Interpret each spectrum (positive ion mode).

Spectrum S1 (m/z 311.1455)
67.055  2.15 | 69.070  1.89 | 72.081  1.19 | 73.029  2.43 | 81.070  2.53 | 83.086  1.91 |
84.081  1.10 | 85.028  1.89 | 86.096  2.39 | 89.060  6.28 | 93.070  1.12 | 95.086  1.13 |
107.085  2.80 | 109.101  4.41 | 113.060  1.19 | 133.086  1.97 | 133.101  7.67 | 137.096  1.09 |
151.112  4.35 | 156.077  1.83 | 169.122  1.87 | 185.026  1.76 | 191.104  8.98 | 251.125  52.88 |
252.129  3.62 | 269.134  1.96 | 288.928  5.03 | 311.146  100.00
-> Best ion formula, uncertain: C14H24NaO6+. Confidence 0.59. tR 4.3 min.

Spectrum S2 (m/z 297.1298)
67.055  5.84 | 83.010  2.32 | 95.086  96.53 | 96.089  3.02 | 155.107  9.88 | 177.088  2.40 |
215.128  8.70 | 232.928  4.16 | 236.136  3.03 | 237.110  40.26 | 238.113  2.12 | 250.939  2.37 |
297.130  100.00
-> C13H22NaO6+; most likely C13H22O6 as [M+Na]+. No structure assigned. Confidence 0.87. tR 4.4 min.
Structure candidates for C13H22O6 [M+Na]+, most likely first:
  (3,5-diacetyloxy-2,4-dimethylpentyl) acetate, CC(=O)OCC(C)C(OC(C)=O)C(C)COC(C)=O 0.05
  2,2-bis(acetyloxymethyl)pentyl acetate, CCCC(COC(C)=O)(COC(C)=O)COC(C)=O 0.05
  4,7-diacetyloxyheptyl acetate, CC(=O)OCCCC(CCCOC(C)=O)OC(C)=O 0.04
  none of these 0.86

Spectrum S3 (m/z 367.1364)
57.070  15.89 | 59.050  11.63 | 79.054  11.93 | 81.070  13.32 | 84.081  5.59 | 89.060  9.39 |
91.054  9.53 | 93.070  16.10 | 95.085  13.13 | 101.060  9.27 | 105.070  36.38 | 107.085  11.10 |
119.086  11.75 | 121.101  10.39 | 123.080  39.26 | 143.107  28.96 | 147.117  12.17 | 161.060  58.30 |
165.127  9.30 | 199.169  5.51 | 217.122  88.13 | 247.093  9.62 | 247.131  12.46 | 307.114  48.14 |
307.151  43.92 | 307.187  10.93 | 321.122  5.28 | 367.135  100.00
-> C16H24NaO8+; most likely C16H24O8 as [M+Na]+. No structure assigned. This scan alone may not settle the call. Confidence 0.90. tR 4.3 min.
Structure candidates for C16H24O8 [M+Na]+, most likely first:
  CC(=O)OC1C(C)C(C)C(OC(C)=O)C(OC(C)=O)C1OC(C)=O 0.20
  [(2R,3S)-2,3,5-triacetyloxyoct-7-enyl] acetate, C=CCC(CC(OC(C)=O)C(COC(C)=O)OC(C)=O)OC(C)=O 0.05
  (2,3,4-triacetyloxy-5-methylcyclohexyl)methyl acetate, CC(=O)OCC1CC(C)C(OC(C)=O)C(OC(C)=O)C1OC(C)=O 0.04
  [(1R,2S,5R,6S)-2,5,6-triacetyloxycyclooctyl] acetate, CC(=O)OC1CCC(OC(C)=O)C(OC(C)=O)CCC1OC(C)=O 0.03
  none of these 0.68

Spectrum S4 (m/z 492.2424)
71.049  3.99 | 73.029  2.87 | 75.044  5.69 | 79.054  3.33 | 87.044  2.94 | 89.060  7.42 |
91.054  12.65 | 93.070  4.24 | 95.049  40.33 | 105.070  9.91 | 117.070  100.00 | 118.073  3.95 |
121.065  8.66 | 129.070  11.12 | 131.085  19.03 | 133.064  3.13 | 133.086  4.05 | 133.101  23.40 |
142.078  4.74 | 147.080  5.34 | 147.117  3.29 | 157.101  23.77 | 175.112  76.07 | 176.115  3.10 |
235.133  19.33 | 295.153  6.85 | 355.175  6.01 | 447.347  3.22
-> Main product ions: 175.112 C12H15O+, 157.101 C12H13+, 117.070 C9H9+, 95.049 C6H7O+. C22H38NO11+; most likely C22H34O11 as [M+NH4]+. No structure assigned. Confidence 0.88. tR 4.4 min.

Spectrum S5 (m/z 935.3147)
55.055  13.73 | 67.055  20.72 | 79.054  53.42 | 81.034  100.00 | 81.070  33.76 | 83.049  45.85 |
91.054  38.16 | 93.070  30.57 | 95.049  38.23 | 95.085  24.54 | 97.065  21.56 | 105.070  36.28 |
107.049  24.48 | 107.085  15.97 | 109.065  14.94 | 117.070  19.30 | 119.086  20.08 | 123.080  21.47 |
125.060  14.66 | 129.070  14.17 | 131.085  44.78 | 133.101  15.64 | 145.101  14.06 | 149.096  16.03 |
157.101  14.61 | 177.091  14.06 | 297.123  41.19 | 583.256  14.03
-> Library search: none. No formula scored well. Low-mass fragments fit 83.049 C5H7O+, 81.034 C5H5O+, 79.054 C6H7+. tR 4.3 min.

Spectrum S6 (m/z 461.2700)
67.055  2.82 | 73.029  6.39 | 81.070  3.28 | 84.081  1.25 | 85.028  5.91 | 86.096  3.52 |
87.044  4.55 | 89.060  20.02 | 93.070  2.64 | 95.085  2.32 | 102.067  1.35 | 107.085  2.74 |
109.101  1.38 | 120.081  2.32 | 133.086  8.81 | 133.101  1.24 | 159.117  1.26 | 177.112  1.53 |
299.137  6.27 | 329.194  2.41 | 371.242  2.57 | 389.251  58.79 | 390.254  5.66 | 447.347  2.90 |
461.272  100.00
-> C21H42NaO9+; most likely C21H42O9 as [M+Na]+. No structure assigned. This scan alone may not settle the call. Confidence 0.84. tR 4.2 min.
Structure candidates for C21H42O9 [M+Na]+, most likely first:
  CCCCCCOCCOCCOCCOCCOCCOCCOCCC(=O)O 0.31
  CC(O)COC(C)COC(C)COC(C)COC(C)COC(C)COCCC(=O)O 0.14
  none of these 0.55

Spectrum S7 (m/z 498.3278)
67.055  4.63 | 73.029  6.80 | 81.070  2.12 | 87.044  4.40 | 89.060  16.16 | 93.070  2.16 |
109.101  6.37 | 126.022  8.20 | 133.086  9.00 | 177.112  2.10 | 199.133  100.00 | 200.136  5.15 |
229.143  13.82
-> C23H48NO10+; most likely C23H44O10 as [M+NH4]+. No structure assigned. Confidence 0.82. tR 4.2 min.

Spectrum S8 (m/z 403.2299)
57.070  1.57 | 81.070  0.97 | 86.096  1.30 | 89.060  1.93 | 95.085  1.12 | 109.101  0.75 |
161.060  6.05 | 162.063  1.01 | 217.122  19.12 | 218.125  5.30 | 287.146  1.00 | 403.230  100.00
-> Best ion formula, uncertain: C18H36NaO8+. Another ion of the same compound would help confirm this. Confidence 0.81. tR 4.3 min.

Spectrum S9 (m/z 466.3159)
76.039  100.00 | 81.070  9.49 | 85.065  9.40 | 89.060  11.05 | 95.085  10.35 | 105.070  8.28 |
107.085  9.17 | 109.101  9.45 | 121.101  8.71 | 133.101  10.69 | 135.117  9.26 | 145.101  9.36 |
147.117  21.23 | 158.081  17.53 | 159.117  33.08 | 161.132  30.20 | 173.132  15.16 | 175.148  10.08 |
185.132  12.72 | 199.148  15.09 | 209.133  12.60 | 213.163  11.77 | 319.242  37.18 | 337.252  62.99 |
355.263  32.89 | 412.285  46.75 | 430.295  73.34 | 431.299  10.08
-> Assigned ions: 430.295 C26H40NO4+, 76.039 C2H6NO2+. [M+H]+ of C26H43NO6; best candidate, uncertain: glycohyocholic acid, CC(CCC(=O)NCC(=O)O)C1CCC2C3C(O)C(O)C4CC(O)CCC4(C)C3CCC12C. Class: Steroids and steroid derivatives. Confidence 0.69. tR 4.3 min.
Structure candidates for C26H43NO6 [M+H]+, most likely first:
  glycohyocholic acid, CC(CCC(=O)NCC(=O)O)C1CCC2C3C(O)C(O)C4CC(O)CCC4(C)C3CCC12C 0.69
  none of these 0.31

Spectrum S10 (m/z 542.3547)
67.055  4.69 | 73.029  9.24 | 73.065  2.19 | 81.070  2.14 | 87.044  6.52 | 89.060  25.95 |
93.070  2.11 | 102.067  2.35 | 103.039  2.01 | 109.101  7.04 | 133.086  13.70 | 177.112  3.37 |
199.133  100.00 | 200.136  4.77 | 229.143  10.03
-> Fragments: 229.143 C12H21O4+, 199.133 C11H19O3+, 89.060 C4H9O2+, 73.029 C3H5O2+. C25H52NO11+; most likely C25H48O11 as [M+NH4]+. No structure assigned. Confidence 0.73. tR 4.3 min.

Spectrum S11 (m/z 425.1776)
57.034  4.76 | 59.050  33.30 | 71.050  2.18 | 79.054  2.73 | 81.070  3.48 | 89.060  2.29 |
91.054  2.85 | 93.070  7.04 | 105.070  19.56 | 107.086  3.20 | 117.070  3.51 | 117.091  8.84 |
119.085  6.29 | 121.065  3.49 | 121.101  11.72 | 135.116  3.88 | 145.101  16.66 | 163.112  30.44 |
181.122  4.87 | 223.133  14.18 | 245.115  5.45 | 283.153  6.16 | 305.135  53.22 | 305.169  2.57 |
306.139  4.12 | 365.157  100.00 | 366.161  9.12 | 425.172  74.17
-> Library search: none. Formula candidates: C19H30NaO9+ 0.33. Losses from the precursor: C2H4O2 to 365.157. Low-mass fragments fit 163.112 C11H15O+, 105.070 C8H9+, 59.050 C3H7O+. tR 4.2 min.

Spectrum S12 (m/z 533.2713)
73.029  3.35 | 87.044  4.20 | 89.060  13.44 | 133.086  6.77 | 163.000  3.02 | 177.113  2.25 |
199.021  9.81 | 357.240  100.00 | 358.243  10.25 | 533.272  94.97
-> C27H42NaO9+; most likely C27H42O9 as [M+Na]+. No structure assigned. Class: Steroids and steroid derivatives. Confidence 0.86. tR 4.3 min.
Structure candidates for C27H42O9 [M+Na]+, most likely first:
  17alpha-hydroxypregnanolone glucuronide, CC(=O)C1(O)CCC2C3CCC4CC(OC5OC(C(=O)O)C(O)C(O)C5O)CCC4(C)C3CCC21C 0.08
  CC12CCC(O)CC1CCC1C2CCC2(C)C(C(=O)COC3OC(C(=O)O)C(O)C(O)C3O)CCC12 0.06
  none of these 0.86

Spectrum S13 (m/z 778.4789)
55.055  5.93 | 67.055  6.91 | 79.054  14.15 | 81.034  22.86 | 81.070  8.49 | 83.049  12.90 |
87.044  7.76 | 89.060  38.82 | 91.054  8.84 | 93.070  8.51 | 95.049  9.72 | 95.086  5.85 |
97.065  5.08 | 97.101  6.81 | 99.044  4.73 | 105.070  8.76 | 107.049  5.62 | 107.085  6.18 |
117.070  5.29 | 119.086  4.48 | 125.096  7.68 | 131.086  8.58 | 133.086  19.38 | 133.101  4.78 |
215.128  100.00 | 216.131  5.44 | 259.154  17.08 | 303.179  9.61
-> C35H72NO17+; most likely C35H68O17 as [M+NH4]+. No structure assigned. Confidence 0.76. tR 4.2 min.
Structure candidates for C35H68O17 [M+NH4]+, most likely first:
  O=C(O)CCCCCCCC(=O)OCCOCCOCCOCCOCCOCCOCCOCCOCCOCCOCCOCCOCCO (in silico) 0.22
  none of these 0.78

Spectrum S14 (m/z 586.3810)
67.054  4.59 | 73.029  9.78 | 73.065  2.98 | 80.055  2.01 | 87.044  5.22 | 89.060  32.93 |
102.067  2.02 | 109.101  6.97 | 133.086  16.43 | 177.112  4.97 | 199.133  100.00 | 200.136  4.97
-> C27H56NO12+; most likely C27H52O12 as [M+NH4]+. No structure assigned. Confidence 0.80. tR 4.3 min.

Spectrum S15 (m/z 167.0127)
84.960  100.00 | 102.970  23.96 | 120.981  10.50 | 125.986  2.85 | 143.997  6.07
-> Likely inorganic or metal-containing ion. Confidence 0.80. tR 4.3 min.

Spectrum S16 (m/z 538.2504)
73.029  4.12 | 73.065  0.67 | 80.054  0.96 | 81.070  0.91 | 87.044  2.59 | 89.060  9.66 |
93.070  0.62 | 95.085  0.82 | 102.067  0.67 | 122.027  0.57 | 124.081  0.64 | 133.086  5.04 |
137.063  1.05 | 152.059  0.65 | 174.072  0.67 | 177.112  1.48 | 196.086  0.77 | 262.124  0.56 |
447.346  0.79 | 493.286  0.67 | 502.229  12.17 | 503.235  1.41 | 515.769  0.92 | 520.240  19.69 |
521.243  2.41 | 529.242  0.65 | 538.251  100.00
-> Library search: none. Formula candidates: C23H40NO13+ 0.76. The first would be C23H39NO13 as [M+H]+. If C23H40NO13+: peaks explained: 520.240 C23H38NO12+, 502.229 C23H36NO11+, 89.060 C4H9O2+. Losses from the precursor: H2O to 520.240, 2 H2O to 502.229. tR 4.4 min.

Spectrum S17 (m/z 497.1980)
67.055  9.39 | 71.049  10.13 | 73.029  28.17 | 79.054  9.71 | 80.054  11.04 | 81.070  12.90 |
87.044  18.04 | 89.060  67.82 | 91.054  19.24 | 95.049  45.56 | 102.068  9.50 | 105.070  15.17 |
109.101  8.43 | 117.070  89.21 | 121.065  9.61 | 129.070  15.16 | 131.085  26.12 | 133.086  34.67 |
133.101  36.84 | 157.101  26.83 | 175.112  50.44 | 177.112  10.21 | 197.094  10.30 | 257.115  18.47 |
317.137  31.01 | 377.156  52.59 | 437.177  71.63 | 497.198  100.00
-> Peaks explained: 437.177 C20H30NaO9+, 117.070 C9H9+, 89.060 C4H9O2+. Best ion formula, uncertain: C22H34NaO11+. Confidence 0.56. tR 4.4 min.

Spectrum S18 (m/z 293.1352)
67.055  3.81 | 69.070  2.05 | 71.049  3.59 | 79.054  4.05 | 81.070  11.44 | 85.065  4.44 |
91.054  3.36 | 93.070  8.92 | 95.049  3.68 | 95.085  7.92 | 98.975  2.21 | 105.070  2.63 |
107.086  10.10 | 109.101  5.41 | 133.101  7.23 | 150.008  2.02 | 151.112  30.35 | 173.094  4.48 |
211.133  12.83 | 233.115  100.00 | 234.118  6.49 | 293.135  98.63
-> Fragments: 233.115 C12H18NaO3+, 211.133 C12H19O3+, 151.112 C10H15O+, 107.086 C8H11+, 93.070 C7H9+, 81.070 C6H9+. Best ion formula, uncertain: C14H22NaO5+. Confidence 0.69. tR 4.3 min.

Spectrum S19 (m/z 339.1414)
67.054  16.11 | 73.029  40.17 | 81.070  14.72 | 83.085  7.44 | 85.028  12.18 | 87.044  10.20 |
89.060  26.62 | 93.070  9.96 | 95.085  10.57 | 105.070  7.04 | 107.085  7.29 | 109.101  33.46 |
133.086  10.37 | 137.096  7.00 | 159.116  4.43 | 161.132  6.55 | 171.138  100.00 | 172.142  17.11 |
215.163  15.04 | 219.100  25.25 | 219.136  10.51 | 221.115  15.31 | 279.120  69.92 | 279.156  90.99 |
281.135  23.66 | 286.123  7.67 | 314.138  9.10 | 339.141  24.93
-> C15H24NaO7+; most likely C15H24O7 as [M+Na]+. No structure assigned. This scan alone may not settle the call. Confidence 0.79. tR 4.3 min.
Structure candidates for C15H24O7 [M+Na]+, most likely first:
  CC(=O)OC(C)C1OC(OC(C)=O)C(C)C(OC(C)=O)C1C 0.07
  CC(=O)OC(C)C1OC(OC(C)=O)C(OC(C)=O)C(C)C1C 0.04
  CC(=O)OC1OC(C(C)C)C(C)C(OC(C)=O)C1OC(C)=O 0.04
  none of these 0.85

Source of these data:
Organism or sample type: Homo sapiens
Acquired on: Q Exactive
Study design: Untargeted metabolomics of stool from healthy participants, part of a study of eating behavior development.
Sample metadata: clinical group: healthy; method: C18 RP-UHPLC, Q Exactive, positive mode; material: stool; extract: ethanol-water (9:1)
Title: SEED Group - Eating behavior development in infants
